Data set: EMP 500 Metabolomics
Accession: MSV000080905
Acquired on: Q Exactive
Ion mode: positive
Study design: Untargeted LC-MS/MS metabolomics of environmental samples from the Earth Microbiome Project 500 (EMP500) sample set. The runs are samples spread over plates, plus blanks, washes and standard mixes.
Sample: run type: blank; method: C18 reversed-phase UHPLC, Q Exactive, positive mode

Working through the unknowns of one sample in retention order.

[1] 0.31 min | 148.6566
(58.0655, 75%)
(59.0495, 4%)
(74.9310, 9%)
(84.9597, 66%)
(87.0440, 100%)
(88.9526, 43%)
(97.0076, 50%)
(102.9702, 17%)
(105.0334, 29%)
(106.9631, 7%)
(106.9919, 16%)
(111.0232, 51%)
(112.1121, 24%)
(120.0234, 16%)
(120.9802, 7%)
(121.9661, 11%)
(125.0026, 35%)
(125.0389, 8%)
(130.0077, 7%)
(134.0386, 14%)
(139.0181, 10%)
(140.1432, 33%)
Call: No annotation.

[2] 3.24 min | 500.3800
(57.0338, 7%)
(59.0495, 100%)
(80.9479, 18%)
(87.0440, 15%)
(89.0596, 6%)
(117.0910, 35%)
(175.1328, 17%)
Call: Tentatively PPG (8), CC(O)COC(C)COC(C)COC(C)COC(C)COC(C)COC(C)COC(C)CO (C24H50O9, [M+NH4]+). Class: Organooxygen compounds.
Structure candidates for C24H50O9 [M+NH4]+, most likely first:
- PPG (8), CC(O)COC(C)COC(C)COC(C)COC(C)COC(C)COC(C)COC(C)CO 70%
- CC(O)COC(C)COC(C)COC(C)COCC(C)OCC(C)OCC(C)OCC(C)O 6%
- not listed 24%
Fragment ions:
- 57.0338 C3H5O+
- 59.0495 C3H7O+
- 87.0440 C4H7O2+
- 89.0596 C4H9O2+
- 117.0910 C6H13O2+
- 175.1328 C9H19O3+

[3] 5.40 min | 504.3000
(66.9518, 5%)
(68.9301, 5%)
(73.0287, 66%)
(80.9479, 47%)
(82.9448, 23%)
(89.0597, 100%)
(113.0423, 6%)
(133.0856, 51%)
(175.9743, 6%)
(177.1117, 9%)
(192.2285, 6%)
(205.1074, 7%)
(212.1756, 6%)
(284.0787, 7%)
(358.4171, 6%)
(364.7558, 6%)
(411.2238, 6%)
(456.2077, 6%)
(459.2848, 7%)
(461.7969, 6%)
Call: By mass alone: 89.0597 C4H9O2+, 73.0287 C3H5O2+. Possible markers: 89.0597 (polyethylene glycol unit). Candidate ion formulas, none certain: C21H46NO12+, score 0.26.

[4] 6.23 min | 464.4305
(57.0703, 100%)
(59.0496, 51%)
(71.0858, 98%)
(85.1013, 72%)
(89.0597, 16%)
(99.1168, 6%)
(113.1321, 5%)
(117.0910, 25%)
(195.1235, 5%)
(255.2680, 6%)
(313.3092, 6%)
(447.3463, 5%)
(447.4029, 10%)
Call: C26H58NO5+; most likely C26H54O5 as [M+NH4]+. No structure assigned. Class: Organooxygen compounds.
Structure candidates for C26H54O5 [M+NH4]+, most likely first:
- CCCCCCCCCCCCCCOCC(C)OCC(C)OCC(C)OCC(C)O (in silico) 15%
- not listed 85%
Fragment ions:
- 57.0703 C4H9+
- 59.0496 C3H7O+
- 71.0858 C5H11+
- 85.1013 C6H13+
- 99.1168 C7H15+
- 113.1321 C8H17+
- 117.0910 C6H13O2+
- 195.1235 C8H19O5+
- 255.2680 C17H35O+
- 447.4029 C26H55O5+

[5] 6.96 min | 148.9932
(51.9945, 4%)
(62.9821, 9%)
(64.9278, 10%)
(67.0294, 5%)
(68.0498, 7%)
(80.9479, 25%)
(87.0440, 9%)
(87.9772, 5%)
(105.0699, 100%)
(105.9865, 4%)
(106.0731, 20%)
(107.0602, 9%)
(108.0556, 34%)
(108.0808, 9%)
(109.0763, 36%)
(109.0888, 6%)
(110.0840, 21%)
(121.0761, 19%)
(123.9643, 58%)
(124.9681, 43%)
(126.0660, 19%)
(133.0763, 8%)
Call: No annotation.

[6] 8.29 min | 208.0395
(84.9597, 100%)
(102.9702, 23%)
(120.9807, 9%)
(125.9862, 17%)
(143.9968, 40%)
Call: Probably not a sample metabolite as such: calcium adduct ion, CaC7H10N3O2+.
